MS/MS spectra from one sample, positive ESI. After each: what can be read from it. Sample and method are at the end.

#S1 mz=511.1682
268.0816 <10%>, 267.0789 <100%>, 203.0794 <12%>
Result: Best ion formula, uncertain: C20H32N4NaO6S2+. Retention time: 0.5 min.

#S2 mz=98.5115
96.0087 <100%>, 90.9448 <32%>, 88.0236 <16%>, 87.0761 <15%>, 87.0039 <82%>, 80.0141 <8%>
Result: Not annotated. Retention time: 3.2 min.

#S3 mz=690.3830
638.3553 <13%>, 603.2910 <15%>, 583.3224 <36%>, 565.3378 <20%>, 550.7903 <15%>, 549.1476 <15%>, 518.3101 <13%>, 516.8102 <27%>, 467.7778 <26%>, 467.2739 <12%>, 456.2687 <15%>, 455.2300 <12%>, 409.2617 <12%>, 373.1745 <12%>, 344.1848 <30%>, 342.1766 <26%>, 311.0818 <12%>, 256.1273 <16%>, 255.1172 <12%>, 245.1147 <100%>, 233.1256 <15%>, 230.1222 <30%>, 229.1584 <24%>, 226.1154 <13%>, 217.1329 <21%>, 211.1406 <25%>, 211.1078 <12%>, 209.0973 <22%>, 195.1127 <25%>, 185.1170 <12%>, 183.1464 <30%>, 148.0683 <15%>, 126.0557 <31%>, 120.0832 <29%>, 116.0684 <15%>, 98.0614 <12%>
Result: Fragments with one fitting formula: 126.0557 C6H8NO2+, 116.0684 C5H10NO2+. Retention time: 3.1 min.

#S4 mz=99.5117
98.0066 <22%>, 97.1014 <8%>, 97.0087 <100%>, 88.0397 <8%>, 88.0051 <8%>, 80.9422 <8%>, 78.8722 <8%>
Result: No annotation. Retention time: 7.0 min.

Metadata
Species named by the depositors: Escherichia coli
MS platform: maXis 4G
Study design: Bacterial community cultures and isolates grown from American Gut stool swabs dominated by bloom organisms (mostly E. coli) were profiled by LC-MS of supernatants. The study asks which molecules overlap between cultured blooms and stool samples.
Medium: tryptic soy broth
Material: culture supernatant
Extract: solid-phase extraction, methanol eluate
Project: AMG Bloom Attack
Keywords: bacteria, cultures, bloom
